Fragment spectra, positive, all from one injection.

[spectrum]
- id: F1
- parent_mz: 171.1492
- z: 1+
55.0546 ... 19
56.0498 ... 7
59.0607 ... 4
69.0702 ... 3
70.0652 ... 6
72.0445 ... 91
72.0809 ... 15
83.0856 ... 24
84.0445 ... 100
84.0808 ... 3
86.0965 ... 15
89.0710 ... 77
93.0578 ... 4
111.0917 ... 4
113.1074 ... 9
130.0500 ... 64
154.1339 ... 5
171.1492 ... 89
Tentative composition C9H19N2O+. RT = 5.3 min.
Fragment ions: 55.0546: C4H7+ (C5H12N2O lost) | 56.0498: C3H6N+ (C6H13NO lost) | 59.0607: C2H7N2+ (C7H12O lost) | 70.0652: C4H8N+ (C5H11NO lost) | 72.0445: C3H6NO+ (C6H13N lost) | 72.0809: C4H10N+ (C5H9NO lost) | 83.0856: C6H11+ (C3H8N2O lost) | 84.0445: C4H6NO+ (C5H13N lost) | 86.0965: C5H12N+ (C4H7NO lost) | 89.0710: C3H9N2O+ (C6H10 lost) | 111.0917: C6H11N2+ (C3H8O lost) | 113.1074: C6H13N2+ (C3H6O lost) | 171.1492: precursor

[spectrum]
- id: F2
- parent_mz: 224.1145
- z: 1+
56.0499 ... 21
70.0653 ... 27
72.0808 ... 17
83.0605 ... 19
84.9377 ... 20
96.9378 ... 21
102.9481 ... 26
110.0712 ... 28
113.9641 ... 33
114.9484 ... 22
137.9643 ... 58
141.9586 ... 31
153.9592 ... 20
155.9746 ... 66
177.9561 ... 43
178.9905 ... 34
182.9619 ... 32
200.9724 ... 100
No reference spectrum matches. No confident formula. Small ions: 110.0712 C5H8N3+, 83.0605 C4H7N2+, 72.0808 C4H10N+, 70.0653 C4H8N+, 56.0499 C3H6N+. RT = 5.2 min

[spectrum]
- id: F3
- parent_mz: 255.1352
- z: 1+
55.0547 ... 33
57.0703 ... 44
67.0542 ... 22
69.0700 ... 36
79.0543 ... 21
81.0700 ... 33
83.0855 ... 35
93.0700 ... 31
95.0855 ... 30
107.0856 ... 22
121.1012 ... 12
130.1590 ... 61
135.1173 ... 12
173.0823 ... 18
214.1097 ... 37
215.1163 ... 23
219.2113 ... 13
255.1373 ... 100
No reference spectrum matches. No confident formula. Small ions: 173.0823 C9H9N4+, 135.1173 C10H15+, 121.1012 C9H13+, 107.0856 C8H11+, 95.0855 C7H11+, 93.0700 C7H9+, 83.0855 C6H11+, 81.0700 C6H9+, 79.0543 C6H7+, 69.0700 C5H9+, 67.0542 C5H7+, 57.0703 C4H9+, 55.0547 C4H7+. RT = 5.1 min

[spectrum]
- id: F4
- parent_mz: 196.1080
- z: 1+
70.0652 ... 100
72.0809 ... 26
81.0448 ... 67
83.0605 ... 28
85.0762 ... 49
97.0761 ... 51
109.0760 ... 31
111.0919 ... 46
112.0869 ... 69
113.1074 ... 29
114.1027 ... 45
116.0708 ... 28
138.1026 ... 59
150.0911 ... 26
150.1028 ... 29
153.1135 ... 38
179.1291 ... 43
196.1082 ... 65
[M+H]+ of C9H13N3O2; best candidate, uncertain: 1-(1H-imidazol-5-ylmethyl)pyrrolidine-2-carboxylic acid, O=C(O)C1CCCN1Cc1cnc[nH]1. RT = 5.2 min.
Fragment ions: 70.0652: C4H8N+ (C5H6N2O2 lost) | 72.0809: C4H10N+ (C5H4N2O2 lost) | 81.0448: C4H5N2+ (C5H9NO2 lost) | 83.0605: C4H7N2+ (C5H7NO2 lost) | 85.0762: C4H9N2+ (C5H5NO2 lost) | 97.0761: C5H9N2+ (C4H5NO2 lost) | 109.0760: C6H9N2+ (C3H5NO2 lost) | 111.0919: C6H11N2+ (C3H3NO2 lost) | 112.0869: C5H10N3+ (C4H4O2 lost) | 113.1074: C6H13N2+ (C3HNO2 lost) | 114.1027: C5H12N3+ (C4H2O2 lost) | 116.0708: C5H10NO2+ (C4H4N2 lost) | 138.1026: C7H12N3+ (C2H2O2 lost) | 150.1028: C8H12N3+ (CH2O2 lost) | 196.1082: precursor
Candidates for C9H13N3O2 [M+H]+, with the chance of each: 1-(1H-imidazol-5-ylmethyl)pyrrolidine-2-carboxylic acid, O=C(O)C1CCCN1Cc1cnc[nH]1: 58% | 3-(1H-imidazol-5-yl)-2-(prop-2-enylamino)propanoic acid, C=CCNC(Cc1cnc[nH]1)C(=O)O: 5% | not listed: 37%

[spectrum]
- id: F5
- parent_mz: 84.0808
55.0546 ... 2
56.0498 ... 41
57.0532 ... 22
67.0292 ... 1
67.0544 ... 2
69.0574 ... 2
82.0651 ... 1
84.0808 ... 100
C5H10N+; most likely C5H9N as [M+H]+. No structure assigned. RT = 5.2 min.
Fragment ions: 55.0546: C4H7+ (CH3N lost) | 56.0498: C3H6N+ (C2H4 lost) | 67.0544: C5H7+ (NH3 lost) | 84.0808: precursor

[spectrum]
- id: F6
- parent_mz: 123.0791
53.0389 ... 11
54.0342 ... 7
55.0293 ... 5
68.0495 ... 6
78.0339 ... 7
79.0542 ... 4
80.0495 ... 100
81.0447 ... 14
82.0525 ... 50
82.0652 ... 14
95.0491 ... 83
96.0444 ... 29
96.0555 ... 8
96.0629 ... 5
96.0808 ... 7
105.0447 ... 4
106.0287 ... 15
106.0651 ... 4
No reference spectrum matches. No confident formula. Small ions: 95.0491 C6H7O+, 82.0652 C5H8N+, 81.0447 C4H5N2+, 80.0495 C5H6N+, 78.0339 C5H4N+, 68.0495 C4H6N+, 54.0342 C3H4N+, 53.0389 C4H5+. RT = 5.2 min

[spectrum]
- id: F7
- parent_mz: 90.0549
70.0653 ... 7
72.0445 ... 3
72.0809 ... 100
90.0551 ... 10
Composition C3H8NO2+; not identified further. Much of the strong signal is not assigned to this ion. RT = 5.2 min

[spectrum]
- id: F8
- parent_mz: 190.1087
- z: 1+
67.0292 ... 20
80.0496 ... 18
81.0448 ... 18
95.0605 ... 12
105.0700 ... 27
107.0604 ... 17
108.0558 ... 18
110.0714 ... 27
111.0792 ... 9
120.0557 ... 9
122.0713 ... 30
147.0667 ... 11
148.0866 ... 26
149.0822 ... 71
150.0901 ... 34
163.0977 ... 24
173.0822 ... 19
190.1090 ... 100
Tentative composition C9H12N5+. A better scan would help confirm this. RT = 5.2 min.
Fragment ions: 67.0292: C3H3N2+ (C6H9N3 lost) | 80.0496: C5H6N+ (C4H6N4 lost) | 81.0448: C4H5N2+ (C5H7N3 lost) | 95.0605: C5H7N2+ (C4H5N3 lost) | 107.0604: C6H7N2+ (C3H5N3 lost) | 108.0558: C5H6N3+ (C4H6N2 lost) | 110.0714: C5H8N3+ (C4H4N2 lost) | 120.0557: C6H6N3+ (C3H6N2 lost) | 122.0713: C6H8N3+ (C3H4N2 lost) | 147.0667: C7H7N4+ (C2H5N lost) | 148.0866: C8H10N3+ (CH2N2 lost) | 149.0822: C7H9N4+ (C2H3N lost) | 150.0901: C7H10N4+• | 163.0977: C8H11N4+ (HCN lost) | 173.0822: C9H9N4+ (NH3 lost) | 190.1090: precursor

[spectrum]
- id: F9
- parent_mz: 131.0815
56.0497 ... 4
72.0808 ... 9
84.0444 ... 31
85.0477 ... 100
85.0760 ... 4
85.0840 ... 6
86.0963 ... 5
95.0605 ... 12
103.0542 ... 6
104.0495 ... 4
C5H11N2O2+; most likely C5H10N2O2 as [M+H]+. No structure assigned. Much of the strong signal is not assigned to this ion. RT = 5.2 min

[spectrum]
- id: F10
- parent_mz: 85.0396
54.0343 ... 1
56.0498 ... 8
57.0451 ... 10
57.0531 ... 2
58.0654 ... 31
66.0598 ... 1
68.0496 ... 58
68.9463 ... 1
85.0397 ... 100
C3H5N2O+; most likely C3H4N2O as [M+H]+. No structure assigned. RT = 5.2 min

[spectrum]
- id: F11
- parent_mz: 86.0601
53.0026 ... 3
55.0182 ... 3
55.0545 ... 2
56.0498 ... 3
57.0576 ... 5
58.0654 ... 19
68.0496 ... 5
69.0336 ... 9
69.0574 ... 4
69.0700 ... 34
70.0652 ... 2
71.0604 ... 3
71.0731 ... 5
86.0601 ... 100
C4H8NO+; most likely C4H7NO as [M+H]+. No structure assigned. RT = 5.2 min.
Fragment ions: 55.0182: C3H3O+ (CH5N lost) | 56.0498: C3H6N+ (CH2O lost) | 58.0654: C3H8N+ (CO lost) | 68.0496: C4H6N+ (H2O lost) | 69.0336: C4H5O+ (NH3 lost) | 86.0601: precursor

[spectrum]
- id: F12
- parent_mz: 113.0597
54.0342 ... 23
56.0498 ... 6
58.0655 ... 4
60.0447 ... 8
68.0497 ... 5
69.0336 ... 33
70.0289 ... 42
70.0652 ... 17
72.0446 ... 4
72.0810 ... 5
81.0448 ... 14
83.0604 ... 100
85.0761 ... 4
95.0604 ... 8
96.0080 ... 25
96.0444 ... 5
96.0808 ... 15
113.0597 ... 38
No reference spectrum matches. No confident formula. Small ions: 83.0604 C4H7N2+, 81.0448 C4H5N2+, 70.0289 C3H4NO+, 69.0336 C4H5O+, 68.0497 C4H6N+, 56.0498 C3H6N+, 54.0342 C3H4N+. RT = 5.3 min

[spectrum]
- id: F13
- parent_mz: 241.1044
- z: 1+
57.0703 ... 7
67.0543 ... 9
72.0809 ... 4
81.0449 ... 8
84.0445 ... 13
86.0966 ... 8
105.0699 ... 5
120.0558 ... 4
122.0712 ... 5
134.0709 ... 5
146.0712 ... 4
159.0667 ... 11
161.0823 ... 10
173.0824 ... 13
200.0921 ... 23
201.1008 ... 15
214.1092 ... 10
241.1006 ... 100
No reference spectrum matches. No confident formula. Small ions: 173.0824 C9H9N4+, 161.0823 C8H9N4+, 159.0667 C8H7N4+, 146.0712 C8H8N3+, 134.0709 C7H8N3+, 122.0712 C6H8N3+, 120.0558 C6H6N3+, 105.0699 C8H9+, 86.0966 C5H12N+, 84.0445 C4H6NO+, 81.0449 C4H5N2+, 72.0809 C4H10N+, 67.0543 C5H7+, 57.0703 C4H9+. RT = 5.3 min

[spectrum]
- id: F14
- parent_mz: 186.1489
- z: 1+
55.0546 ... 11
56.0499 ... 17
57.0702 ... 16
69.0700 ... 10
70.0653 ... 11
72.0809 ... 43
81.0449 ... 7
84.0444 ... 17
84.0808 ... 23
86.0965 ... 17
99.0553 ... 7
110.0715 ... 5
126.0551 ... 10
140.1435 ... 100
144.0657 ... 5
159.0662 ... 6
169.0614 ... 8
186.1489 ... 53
C10H20NO2+; most likely C10H19NO2 as [M+H]+. No structure assigned. RT = 5.1 min.
Fragment ions: 55.0546: C4H7+ (C6H13NO2 lost) | 56.0499: C3H6N+ (C7H14O2 lost) | 57.0702: C4H9+ (C6H11NO2 lost) | 69.0700: C5H9+ (C5H11NO2 lost) | 70.0653: C4H8N+ (C6H12O2 lost) | 72.0809: C4H10N+ (C6H10O2 lost) | 84.0444: C4H6NO+ (C6H14O lost) | 84.0808: C5H10N+ (C5H10O2 lost) | 86.0965: C5H12N+ (C5H8O2 lost) | 140.1435: C9H18N+ (CH2O2 lost) | 186.1489: precursor
Candidates for C10H19NO2 [M+H]+, with the chance of each: 3-methyl-2-(pent-4-enylamino)butanoic acid, C=CCCCNC(C(=O)O)C(C)C: 6% | 2-(cyclopentylamino)-3-methylbutanoic acid, CC(C)C(NC1CCCC1)C(=O)O: 5% | 3-methyl-2-(3-methylbut-2-enylamino)butanoic acid, CC(C)=CCNC(C(=O)O)C(C)C: 4% | not listed: 85%

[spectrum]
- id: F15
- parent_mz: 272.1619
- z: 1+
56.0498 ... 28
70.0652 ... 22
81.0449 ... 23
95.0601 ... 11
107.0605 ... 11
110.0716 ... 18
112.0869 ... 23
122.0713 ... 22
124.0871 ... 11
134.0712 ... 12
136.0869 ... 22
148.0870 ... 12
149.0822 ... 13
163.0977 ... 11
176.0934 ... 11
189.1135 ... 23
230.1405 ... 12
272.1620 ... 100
Tentative composition C13H18N7+. Another ion of the same compound would help confirm this. RT = 5.3 min.
Fragment ions: 56.0498: C3H6N+ | 70.0652: C4H8N+ | 81.0449: C4H5N2+ (C9H13N5 lost) | 95.0601: C5H7N2+ (C8H11N5 lost) | 107.0605: C6H7N2+ (C7H11N5 lost) | 110.0716: C5H8N3+ (C8H10N4 lost) | 112.0869: C5H10N3+ (C8H8N4 lost) | 122.0713: C6H8N3+ (C7H10N4 lost) | 124.0871: C6H10N3+ (C7H8N4 lost) | 134.0712: C7H8N3+ (C6H10N4 lost) | 136.0869: C7H10N3+ (C6H8N4 lost) | 148.0870: C8H10N3+ (C5H8N4 lost) | 149.0822: C7H9N4+ (C6H9N3 lost) | 163.0977: C8H11N4+ (C5H7N3 lost) | 176.0934: C8H10N5+ (C5H8N2 lost) | 189.1135: C10H13N4+ (C3H5N3 lost) | 230.1405: C12H16N5+ (CH2N2 lost) | 272.1620: precursor

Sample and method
Organism: Mus musculus
Acquired on: Q Exactive
Method: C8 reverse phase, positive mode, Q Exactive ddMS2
Material: small intestine contents
Treatment: Trypanosoma cruzi infection
Time: 89 days post infection
Dataset: Mice GIMap Small-Intestine Positive
Repository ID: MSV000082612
